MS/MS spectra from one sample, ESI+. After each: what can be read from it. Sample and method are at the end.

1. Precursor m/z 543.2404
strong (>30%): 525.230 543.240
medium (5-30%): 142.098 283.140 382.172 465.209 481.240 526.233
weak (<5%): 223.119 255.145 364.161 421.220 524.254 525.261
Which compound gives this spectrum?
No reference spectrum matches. Formula: undetermined. Precursor loses H2O to 525.230. It comes off at 0.6 min.

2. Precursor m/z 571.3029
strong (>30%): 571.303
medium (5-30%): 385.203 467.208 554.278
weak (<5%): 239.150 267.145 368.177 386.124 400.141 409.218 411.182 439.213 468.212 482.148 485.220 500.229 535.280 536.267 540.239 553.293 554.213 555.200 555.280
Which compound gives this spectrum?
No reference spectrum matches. Ranked ion formulas (unconfirmed): C31H43N2O8+ 0.46. Precursor loses NH3 to 554.278, H2O to 553.293. It comes off at 0.6 min.

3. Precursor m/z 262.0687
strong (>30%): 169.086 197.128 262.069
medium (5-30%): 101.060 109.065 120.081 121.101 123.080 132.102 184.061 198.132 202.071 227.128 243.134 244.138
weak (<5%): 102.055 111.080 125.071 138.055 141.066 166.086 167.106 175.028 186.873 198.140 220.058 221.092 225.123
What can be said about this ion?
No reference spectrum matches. Formula: undetermined. By mass alone: 141.066 C6H9N2O2+, 138.055 C7H8NO2+, 125.071 C6H9N2O+, 120.081 C8H10N+, 102.055 C4H8NO2+, 101.060 C5H9O2+. It comes off at 0.7 min.

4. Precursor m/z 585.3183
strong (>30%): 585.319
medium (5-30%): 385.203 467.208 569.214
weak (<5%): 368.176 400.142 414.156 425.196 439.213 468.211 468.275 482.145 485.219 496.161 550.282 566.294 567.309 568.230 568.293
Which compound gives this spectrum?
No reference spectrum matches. Formula: undetermined. Precursor loses NH3 to 568.293, H2O to 567.309. It comes off at 0.9 min.

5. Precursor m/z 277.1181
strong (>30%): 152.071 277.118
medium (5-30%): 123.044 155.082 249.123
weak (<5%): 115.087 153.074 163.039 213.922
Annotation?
[M+H]+ of C14H16N2O4; probably JS-3, O=C1NC(Cc2ccc(O)c(O)c2)C(=O)N2CCCC12 or a near isomer. Likely class: Carboxylic acids and derivatives. (p = 0.73). It comes off at 1.0 min.
Ranked candidates for C14H16N2O4 [M+H]+: JS-3, O=C1NC(Cc2ccc(O)c(O)c2)C(=O)N2CCCC12 (73%); something else (27%)
Peak assignments: 123.044: C7H7O2+; 152.071: C8H10NO2+; 155.082: C7H11N2O2+; 249.123: C13H17N2O3+ (CO lost); 277.118: C14H17N2O4+ precursor

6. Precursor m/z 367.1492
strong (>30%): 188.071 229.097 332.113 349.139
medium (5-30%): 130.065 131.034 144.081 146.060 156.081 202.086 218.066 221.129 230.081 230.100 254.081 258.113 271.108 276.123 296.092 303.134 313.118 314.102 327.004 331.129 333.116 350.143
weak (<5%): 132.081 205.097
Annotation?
[M+H]+ of C17H22N2O7; probably 1-beta-D-Glucopyranosyl-L-tryptophan, NC(Cc1cn(C2OC(CO)C(O)C(O)C2O)c2ccccc12)C(=O)O or a near isomer. (p = 0.83). It comes off at 1.0 min.
Ranked candidates for C17H22N2O7 [M+H]+: Tryptophan 2-C-mannoside, NC(Cc1c(C2OC(CO)C(O)C(O)C2O)[nH]c2ccccc12)C(=O)O (30%); 1-beta-D-Glucopyranosyl-L-tryptophan, NC(Cc1cn(C2OC(CO)C(O)C(O)C2O)c2ccccc12)C(=O)O (22%); O=C(O)C1Cc2c([nH]c3ccccc23)C(C(O)C(O)C(O)C(O)CO)N1 (3%); something else (45%)
Peak assignments: 130.065: C9H8N+; 131.034: C5H7O4+; 132.081: C9H10N+; 144.081: C10H10N+; 146.060: C9H8NO+; 156.081: C11H10N+; 188.071: C11H10NO2+; 202.086: C12H12NO2+; 205.097: C11H13N2O2+; 218.066: C8H12NO6+; 221.129: C12H17N2O2+; 229.097: C13H13N2O2+; 230.081: C13H12NO3+; 254.081: C15H12NO3+; 258.113: C15H16NO3+; 271.108: C15H15N2O3+ (C2H8O4 lost); 276.123: C15H18NO4+ (C2H5NO3 lost); 296.092: C17H14NO4+ (H9NO3 lost); 303.134: C16H19N2O4+ (CH2O2 + H2O lost); 313.118: C17H17N2O4+ (3 H2O lost); 314.102: C17H16NO5+ (2 H2O + NH3 lost); 331.129: C17H19N2O5+ (2 H2O lost); 332.113: C17H18NO6+ (H2O + NH3 lost); 349.139: C17H21N2O6+ (H2O lost)

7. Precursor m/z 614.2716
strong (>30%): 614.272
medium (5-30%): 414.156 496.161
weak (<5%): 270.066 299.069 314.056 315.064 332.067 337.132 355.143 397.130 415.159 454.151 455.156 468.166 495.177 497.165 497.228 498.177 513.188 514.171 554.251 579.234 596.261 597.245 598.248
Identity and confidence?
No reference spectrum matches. Ranked ion formulas (unconfirmed): C31H40N3O10+ 0.28. Precursor loses NH3 to 597.245, H2O to 596.261. It comes off at 1.0 min.

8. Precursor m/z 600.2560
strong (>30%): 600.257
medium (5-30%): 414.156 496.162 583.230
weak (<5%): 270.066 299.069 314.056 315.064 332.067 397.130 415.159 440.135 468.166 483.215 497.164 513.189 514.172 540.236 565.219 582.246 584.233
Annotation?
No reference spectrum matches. Ranked ion formulas (unconfirmed): C30H38N3O10+ 0.41. Precursor loses NH3 to 583.230, H2O to 582.246. It comes off at 1.0 min.

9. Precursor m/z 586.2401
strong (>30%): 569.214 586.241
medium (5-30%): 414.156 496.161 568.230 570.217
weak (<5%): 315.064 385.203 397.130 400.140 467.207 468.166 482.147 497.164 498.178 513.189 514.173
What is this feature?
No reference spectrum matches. Ranked ion formulas (unconfirmed): C29H36N3O10+ 0.57. If right, neutral C29H35N3O10, [M+H]+. If C29H36N3O10+: main product ions: 569.214 C29H33N2O10+, 568.230 C29H34N3O9+, 514.173 C26H28NO10+, 513.189 C26H29N2O9+, 496.161 C26H26NO9+, 468.166 C25H26NO8+, 467.207 C27H31O7+, 414.156 C22H24NO7+, 400.140 C21H22NO7+, 397.130 C22H21O7+, 385.203 C23H29O5+. Precursor loses NH3 to 569.214, H2O to 568.230. It comes off at 1.1 min.

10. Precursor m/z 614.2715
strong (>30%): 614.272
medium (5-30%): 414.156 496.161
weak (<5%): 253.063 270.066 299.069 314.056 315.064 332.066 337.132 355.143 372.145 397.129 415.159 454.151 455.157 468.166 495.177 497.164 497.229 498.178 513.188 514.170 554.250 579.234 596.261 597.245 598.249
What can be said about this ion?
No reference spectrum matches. Ranked ion formulas (unconfirmed): C31H40N3O10+ 0.35. Precursor loses NH3 to 597.245, H2O to 596.261. It comes off at 1.4 min.

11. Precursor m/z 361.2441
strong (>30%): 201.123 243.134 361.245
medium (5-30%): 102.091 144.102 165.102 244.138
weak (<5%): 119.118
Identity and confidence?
[M+H]+ of C16H32N4O5, probably CC(=O)N(O)CCCCCNC(=O)CCC(=O)N(O)CCCCCN. (p = 0.76). It comes off at 1.4 min.
Ranked candidates for C16H32N4O5 [M+H]+: CC(=O)N(O)CCCCCNC(=O)CCC(=O)N(O)CCCCCN (76%); something else (24%)
Peak assignments: 102.091: C5H12NO+; 119.118: C5H15N2O+ from *N(O)CCCCCN; 144.102: C7H14NO2+ from *CCCCCN(O)C(C)=O; 165.102: C9H13N2O+; 201.123: C9H17N2O3+; 243.134: C11H19N2O4+ from *C(=O)CCC(=O)NCCCCCN(O)C(C)=O; 361.245: C16H33N4O5+ precursor

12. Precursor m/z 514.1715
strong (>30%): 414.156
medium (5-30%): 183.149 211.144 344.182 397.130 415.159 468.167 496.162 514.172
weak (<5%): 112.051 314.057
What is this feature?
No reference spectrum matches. Formula: undetermined. Precursor loses H2O to 496.162, CH2O2 to 468.167. It comes off at 1.4 min.

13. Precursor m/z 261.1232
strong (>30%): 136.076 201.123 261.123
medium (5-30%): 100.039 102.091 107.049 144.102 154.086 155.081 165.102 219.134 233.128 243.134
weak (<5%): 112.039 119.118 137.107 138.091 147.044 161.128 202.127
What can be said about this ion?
The ion is C14H17N2O3+. (p = 1.00). It comes off at 1.5 min.
Peak assignments: 100.039: C4H6NO2+; 102.091: C5H12NO+; 107.049: C7H7O+; 136.076: C8H10NO+; 137.107: C8H13N2+; 138.091: C8H12NO+; 147.044: C9H7O2+; 154.086: C8H12NO2+; 155.081: C7H11N2O2+; 165.102: C9H13N2O+ (C5H4O2 lost); 233.128: C13H17N2O2+ (CO lost); 261.123: C14H17N2O3+ precursor

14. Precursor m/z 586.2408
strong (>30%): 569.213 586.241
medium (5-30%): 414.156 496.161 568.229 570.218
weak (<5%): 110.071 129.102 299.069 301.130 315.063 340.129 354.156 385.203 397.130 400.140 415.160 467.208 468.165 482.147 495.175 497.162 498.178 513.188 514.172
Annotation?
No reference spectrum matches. Ranked ion formulas (unconfirmed): C29H36N3O10+ 0.23. Precursor loses NH3 to 569.213, H2O to 568.229. It comes off at 1.5 min.

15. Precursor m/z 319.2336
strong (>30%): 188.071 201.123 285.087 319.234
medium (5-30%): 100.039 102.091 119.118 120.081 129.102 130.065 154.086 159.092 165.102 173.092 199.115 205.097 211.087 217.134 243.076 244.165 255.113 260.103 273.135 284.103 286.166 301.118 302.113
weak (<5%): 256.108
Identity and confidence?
The ion is C14H31N4O4+. A better scan would help confirm this. It comes off at 1.6 min.

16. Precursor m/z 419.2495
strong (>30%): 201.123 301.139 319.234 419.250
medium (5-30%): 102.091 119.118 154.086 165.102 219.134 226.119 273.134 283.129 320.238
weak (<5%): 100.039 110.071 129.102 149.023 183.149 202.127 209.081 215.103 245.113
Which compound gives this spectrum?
Tentatively bisucaberin B, NCCCCCN(O)C(=O)CCC(=O)NCCCCCN(O)C(=O)CCC(=O)O (C18H34N4O7, [M+H]+). Likely class: Fatty Acyls. (p = 0.60). It comes off at 1.6 min.
Ranked candidates for C18H34N4O7 [M+H]+: bisucaberin B, NCCCCCN(O)C(=O)CCC(=O)NCCCCCN(O)C(=O)CCC(=O)O (60%); something else (40%)
Peak assignments: 102.091: C5H12NO+; 119.118: C5H15N2O+; 154.086: C8H12NO2+; 165.102: C9H13N2O+; 201.123: C9H17N2O3+; 209.081: C11H13O4+; 219.134: C9H19N2O4+; 226.119: C10H16N3O3+; 273.134: C13H21O6+; 301.139: C13H21N2O6+; 319.234: C14H31N4O4+; 419.250: C18H35N4O7+ precursor

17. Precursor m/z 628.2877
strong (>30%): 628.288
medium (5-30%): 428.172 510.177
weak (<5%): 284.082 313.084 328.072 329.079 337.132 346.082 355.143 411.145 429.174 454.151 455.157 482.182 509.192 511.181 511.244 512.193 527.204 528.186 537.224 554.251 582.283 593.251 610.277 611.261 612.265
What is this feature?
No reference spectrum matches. Ranked ion formulas (unconfirmed): C32H42N3O10+ 0.24. Precursor loses NH3 to 611.261, H2O to 610.277. It comes off at 1.7 min.

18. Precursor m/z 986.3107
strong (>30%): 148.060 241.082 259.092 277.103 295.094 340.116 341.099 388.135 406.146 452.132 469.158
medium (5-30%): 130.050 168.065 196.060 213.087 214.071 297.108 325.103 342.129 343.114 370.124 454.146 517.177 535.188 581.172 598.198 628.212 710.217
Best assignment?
[M+H]+ of C40H47N11O19; a weak lead is Nc1nc2ncc(CN(C=O)c3ccc(C(=O)NC(CCC(=O)NC(CCC(=O)NC(CCC(=O)NC(CCC(=O)NC(CCC(=O)O)C(=O)O)C(=O)O)C(=O)O)C(=O)O)C(=O)O)cc3)nc2c(=O)[nH]1 or something close to it. (p = 0.52). It comes off at 1.7 min.
Ranked candidates for C40H47N11O19 [M+H]+: Nc1nc2ncc(CN(C=O)c3ccc(C(=O)NC(CCC(=O)NC(CCC(=O)NC(CCC(=O)NC(CCC(=O)NC(CCC(=O)O)C(=O)O)C(=O)O)C(=O)O)C(=O)O)C(=O)O)cc3)nc2c(=O)[nH]1 (16%); something else (84%)
Peak assignments: 130.050: C5H8NO3+; 148.060: C5H10NO4+; 168.065: C8H10NO3+; 196.060: C9H10NO4+; 214.071: C9H12NO5+; 241.082: C10H13N2O5+

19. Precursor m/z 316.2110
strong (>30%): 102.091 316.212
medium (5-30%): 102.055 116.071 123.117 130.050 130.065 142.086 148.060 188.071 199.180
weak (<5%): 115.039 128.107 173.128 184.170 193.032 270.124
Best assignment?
Ion formula probably C16H30NO5+. (p = 0.84). It comes off at 1.8 min.
Ranked candidates for C16H29NO5 [M+H]+: CC1(C)CC(OC(=O)CCCC(=O)O)CC(C)(C)N1CCO (in silico) (12%); something else (88%)
Peak assignments: 102.055: C4H8NO2+; 102.091: C5H12NO+; 116.071: C5H10NO2+; 123.117: C9H15+; 130.050: C5H8NO3+; 130.065: C9H8N+; 142.086: C7H12NO2+; 148.060: C5H10NO4+; 316.212: C16H30NO5+ precursor

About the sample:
Source: Streptomyces sp.
MS platform: Q Exactive
Run details: medium: ISP-2 agar; material: culture extract; method: C18 reversed phase, positive mode DDA, Q Exactive; time: 14 days; extract: methanol
Data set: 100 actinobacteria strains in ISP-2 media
